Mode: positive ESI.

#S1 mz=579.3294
145.0044 (33, C5H6O3P+), 152.9947 (31, C3H6O5P+), 162.9788 (23, C4H4O5P+), 170.9847 (14, C6H4O4P+), 180.9889 (73, C4H6O6P+), 188.9941 (29, C6H6O5P+), 198.9999 (18, C4H8O7P+), 216.9903 (31, C7H6O6P+), 219.0089 (15), 235.0002 (49, C7H8O7P+), 237.0516 (22, C8H14O6P+), 262.9964 (100), 293.1163 (28, C19H17O3+), 319.0569 (55), 375.1217 (33), 393.1297 (43, C16H26O9P+), 449.1939 (62, C20H34O9P+), 505.2572 (20, C24H42O9P+)
Annotation: Tentative composition C28H52O10P+. RT 7.1 min.

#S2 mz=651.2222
95.0411 (4), 133.0851 (3), 161.0845 (3), 177.1095 (3), 184.9873 (3), 262.9950 (4), 264.2682 (4), 266.8728 (5), 337.0217 (4), 337.1047 (100, C18H18NaO5+), 337.1719 (3), 338.1138 (16, C20H18O5+•), 339.1079 (5), 393.1810 (4), 417.1428 (4), 505.3431 (3), 648.4214 (3), 649.4290 (5)
Annotation: Composition C36H36NaO10+; not identified further. A better scan would help confirm this. RT 7.1 min.

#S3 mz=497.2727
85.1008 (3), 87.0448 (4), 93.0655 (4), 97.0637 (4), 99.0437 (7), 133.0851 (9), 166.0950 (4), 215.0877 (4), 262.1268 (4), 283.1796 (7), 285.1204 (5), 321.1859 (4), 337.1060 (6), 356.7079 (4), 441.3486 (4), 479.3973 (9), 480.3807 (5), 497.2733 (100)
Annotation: Tentative composition C24H42NaO9+. This ion alone may not settle the call. RT 6.5 min.

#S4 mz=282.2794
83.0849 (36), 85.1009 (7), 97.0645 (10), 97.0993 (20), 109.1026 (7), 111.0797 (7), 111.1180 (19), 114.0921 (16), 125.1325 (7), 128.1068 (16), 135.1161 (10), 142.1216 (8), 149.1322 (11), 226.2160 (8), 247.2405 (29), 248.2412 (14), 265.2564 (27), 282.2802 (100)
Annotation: C18H36NO+; most likely C18H35NO as [M+H]+. No structure assigned. RT 6.8 min.

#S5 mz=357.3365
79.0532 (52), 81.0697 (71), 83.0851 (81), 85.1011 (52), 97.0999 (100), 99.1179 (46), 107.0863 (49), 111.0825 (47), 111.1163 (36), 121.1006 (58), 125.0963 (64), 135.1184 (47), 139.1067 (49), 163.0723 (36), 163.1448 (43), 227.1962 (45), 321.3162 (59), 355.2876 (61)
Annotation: Tentative composition C22H45O3+. RT 7.2 min.

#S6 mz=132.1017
86.0957 (100, C5H12N+), 87.0993 (8), 89.9994 (12), 97.0001 (9), 108.0098 (15), 109.0217 (10), 114.0656 (8), 115.9648 (6), 125.9697 (10), 132.1035 (46)
Annotation: C6H14NO2+; most likely C6H13NO2 as [M+H]+. No structure assigned. Likely class: Carboxylic acids and derivatives. A better scan would help confirm this. RT 6.6 min.
Possible structures for C6H13NO2 [M+H]+ (probability): Isoleucine, CCC(C)C(N)C(=O)O (0.27) | Leucine, CC(C)CC(N)C(=O)O (0.04) | other (0.69)

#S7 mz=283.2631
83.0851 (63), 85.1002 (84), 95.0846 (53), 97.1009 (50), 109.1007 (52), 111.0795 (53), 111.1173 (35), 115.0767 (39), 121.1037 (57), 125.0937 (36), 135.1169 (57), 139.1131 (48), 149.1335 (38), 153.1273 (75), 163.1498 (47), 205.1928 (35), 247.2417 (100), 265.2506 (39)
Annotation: Composition C18H35O2+; not identified further. A better scan would help confirm this. RT 7.3 min.

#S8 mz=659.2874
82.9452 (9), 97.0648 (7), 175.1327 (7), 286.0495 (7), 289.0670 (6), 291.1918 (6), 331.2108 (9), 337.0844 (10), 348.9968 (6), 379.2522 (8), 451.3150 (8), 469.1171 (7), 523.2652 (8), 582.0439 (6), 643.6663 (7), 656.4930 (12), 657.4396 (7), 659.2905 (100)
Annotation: Tentative composition C33H50NaO8P2+. This ion alone may not settle the call. RT 7.1 min.

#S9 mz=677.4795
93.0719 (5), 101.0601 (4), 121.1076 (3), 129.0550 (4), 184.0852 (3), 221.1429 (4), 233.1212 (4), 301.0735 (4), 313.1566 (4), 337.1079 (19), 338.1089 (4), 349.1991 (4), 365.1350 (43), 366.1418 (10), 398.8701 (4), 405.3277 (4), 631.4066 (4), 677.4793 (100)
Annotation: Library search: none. No formula scored well. Low-mass fragments fit 129.0550 C6H9O3+, 101.0601 C5H9O2+. RT 6.5 min.

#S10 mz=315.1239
77.0382 (5, C6H5+), 96.0865 (2), 105.0336 (23, C7H5O+), 109.0585 (2), 115.9603 (2), 116.9732 (3), 117.0688 (2), 129.0730 (2), 131.0881 (2), 141.0358 (2), 149.0599 (100, C9H9O2+), 150.0440 (3), 150.0624 (16), 184.8544 (2), 185.8762 (2), 199.0741 (2), 199.1713 (2), 313.2390 (2)
Annotation: Likely Diethylene glycol dibenzoate, O=C(OCCOCCOC(=O)c1ccccc1)c1ccccc1 or a close isomer (C18H18O5, [M+H]+). RT 6.7 min.
Possible structures for C18H18O5 [M+H]+ (probability): Diethylene glycol dibenzoate, O=C(OCCOCCOC(=O)c1ccccc1)c1ccccc1 (0.43) | other (0.57)

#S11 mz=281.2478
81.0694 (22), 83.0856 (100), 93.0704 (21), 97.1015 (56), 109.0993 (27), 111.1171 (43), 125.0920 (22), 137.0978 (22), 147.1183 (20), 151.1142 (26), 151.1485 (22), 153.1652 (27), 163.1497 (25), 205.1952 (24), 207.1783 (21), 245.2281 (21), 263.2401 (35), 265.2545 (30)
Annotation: Composition C18H33O2+; not identified further. RT 6.9 min.

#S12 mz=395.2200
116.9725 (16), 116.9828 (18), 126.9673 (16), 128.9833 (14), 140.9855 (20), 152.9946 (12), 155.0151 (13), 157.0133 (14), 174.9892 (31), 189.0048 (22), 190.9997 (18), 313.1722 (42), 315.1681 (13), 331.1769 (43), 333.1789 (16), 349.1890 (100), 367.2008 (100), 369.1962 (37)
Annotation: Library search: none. No formula scored well. Low-mass fragments fit 157.0133 C6H5O5+. RT 7.2 min.

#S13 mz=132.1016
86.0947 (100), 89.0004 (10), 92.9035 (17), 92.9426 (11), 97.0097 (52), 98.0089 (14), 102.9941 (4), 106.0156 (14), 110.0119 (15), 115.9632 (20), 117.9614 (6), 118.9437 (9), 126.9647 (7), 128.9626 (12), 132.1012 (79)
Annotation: Composition C6H14NO2+; not identified further. A better scan would help confirm this. RT 7.3 min.

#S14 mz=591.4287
95.0856 (4), 107.0503 (3), 107.0850 (5, C8H11+), 123.0415 (4), 207.0222 (3), 229.1691 (3), 279.0884 (3), 338.1100 (3), 383.1951 (3), 403.2916 (3), 411.2763 (3), 411.3628 (100, C29H47O+), 412.3676 (31), 413.3705 (7), 429.3796 (10), 561.4175 (3), 589.4302 (53), 591.4289 (5, C35H59O7+ (precursor))
Annotation: C35H59O7+; most likely C35H58O7 as [M+H]+. No structure assigned. A better scan would help confirm this. RT 6.7 min.

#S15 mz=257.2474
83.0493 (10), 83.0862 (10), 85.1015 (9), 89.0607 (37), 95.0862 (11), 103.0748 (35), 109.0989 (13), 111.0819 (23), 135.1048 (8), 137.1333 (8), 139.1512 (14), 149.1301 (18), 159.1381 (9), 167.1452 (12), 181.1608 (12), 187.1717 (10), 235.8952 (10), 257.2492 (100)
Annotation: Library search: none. No formula scored well. Low-mass fragments fit 159.1381 C9H19O2+, 85.1015 C6H13+. RT 7.2 min.

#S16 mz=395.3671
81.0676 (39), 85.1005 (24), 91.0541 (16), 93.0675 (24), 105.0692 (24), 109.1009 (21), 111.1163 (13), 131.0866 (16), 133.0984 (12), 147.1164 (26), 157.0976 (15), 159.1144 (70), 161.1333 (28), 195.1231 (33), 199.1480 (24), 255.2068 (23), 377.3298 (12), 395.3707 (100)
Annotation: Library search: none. No formula scored well. Low-mass fragments fit 157.0976 C7H13N2O2+, 147.1164 C11H15+, 111.1163 C8H15+, 109.1009 C8H13+, 105.0692 C8H9+, 91.0541 C7H7+, 85.1005 C6H13+. Often a marker: 91.0541 (benzyl or tropylium); isomers are possible. RT 6.5 min.

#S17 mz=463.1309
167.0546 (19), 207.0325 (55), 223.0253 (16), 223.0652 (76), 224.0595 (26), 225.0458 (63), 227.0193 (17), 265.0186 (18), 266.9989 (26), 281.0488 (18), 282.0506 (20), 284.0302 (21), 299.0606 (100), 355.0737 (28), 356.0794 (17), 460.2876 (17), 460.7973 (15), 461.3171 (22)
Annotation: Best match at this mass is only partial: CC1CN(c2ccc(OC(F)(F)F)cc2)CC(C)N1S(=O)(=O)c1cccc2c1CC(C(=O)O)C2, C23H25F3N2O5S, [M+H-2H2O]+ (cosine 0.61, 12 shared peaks). No formula scored well. RT 6.6 min.

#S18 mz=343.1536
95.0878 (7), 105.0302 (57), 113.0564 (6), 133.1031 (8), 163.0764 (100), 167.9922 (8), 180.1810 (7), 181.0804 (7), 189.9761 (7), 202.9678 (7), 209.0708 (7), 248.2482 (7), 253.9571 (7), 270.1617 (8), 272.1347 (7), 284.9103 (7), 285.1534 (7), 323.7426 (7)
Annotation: Tentative composition C20H23O5+. RT 6.8 min.

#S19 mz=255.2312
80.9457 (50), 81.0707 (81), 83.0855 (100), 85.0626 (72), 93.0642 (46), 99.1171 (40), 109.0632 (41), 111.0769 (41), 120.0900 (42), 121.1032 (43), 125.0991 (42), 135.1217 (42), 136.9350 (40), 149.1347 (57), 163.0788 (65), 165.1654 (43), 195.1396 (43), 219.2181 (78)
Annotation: Tentative composition C16H31O2+. Some main peaks are unassigned, so the spectrum may be mixed. RT 6.7 min.

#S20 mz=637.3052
83.0491 (5, C5H7O+), 147.1147 (8), 161.1311 (4), 163.0134 (10), 175.0156 (9, C6H8O4P+), 181.0251 (5, C5H10O5P+), 184.9919 (4), 227.0459 (6, C10H12O4P+), 337.0251 (41, C18H10O5P+), 393.0891 (22), 394.0917 (5), 469.1208 (5), 525.1777 (7, C25H35O8P2+), 581.2418 (71, C29H43O8P2+), 582.2472 (28), 583.2610 (7), 634.1542 (5), 637.3055 (100, C33H51O8P2+ (precursor))
Annotation: Tentative composition C33H51O8P2+. RT 7.1 min.
Possible structures for C33H50O8P2 [M+H]+ (probability): CC(C)(C)c1ccc(OP2(=O)OCC3(CO2)COP(=O)(Oc2ccc(C(C)(C)C)cc2C(C)(C)C)OC3)c(C(C)(C)C)c1 (0.47) | other (0.53)

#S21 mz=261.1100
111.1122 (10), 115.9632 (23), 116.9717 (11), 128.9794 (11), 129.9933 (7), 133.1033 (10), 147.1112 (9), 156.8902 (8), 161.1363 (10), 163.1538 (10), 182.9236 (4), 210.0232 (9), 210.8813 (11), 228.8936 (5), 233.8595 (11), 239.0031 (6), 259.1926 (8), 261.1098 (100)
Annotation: Tentative composition C13H18NaO4+. A better scan would help confirm this. RT 6.9 min.

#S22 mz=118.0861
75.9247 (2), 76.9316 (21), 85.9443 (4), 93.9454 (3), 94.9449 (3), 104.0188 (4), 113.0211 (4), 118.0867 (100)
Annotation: Tentative composition C5H12NO2+. RT 7.1 min.

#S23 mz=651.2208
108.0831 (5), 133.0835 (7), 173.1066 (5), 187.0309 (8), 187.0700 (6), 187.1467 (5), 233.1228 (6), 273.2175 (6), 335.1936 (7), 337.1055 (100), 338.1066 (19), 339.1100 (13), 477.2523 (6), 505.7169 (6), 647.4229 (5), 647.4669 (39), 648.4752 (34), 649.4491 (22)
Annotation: Tentative composition C36H36NaO10+. RT 6.6 min.

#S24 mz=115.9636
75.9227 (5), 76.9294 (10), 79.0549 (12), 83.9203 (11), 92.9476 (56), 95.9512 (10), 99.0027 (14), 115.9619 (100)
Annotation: Reads as inorganic or metal-containing ion. RT 7.1 min.

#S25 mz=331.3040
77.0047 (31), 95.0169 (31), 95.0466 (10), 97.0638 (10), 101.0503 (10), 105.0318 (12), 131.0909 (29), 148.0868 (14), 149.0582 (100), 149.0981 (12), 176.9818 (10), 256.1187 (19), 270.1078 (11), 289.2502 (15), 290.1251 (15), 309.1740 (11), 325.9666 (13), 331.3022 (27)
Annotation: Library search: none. No formula scored well. RT 7.0 min.

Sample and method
Organism or sample type: Homo sapiens
MS platform: maXis
Material: stool
Treatment: antibiotic use within <1 week
Clinical group: vaginal birth
Extract: 90% EtOH
Title: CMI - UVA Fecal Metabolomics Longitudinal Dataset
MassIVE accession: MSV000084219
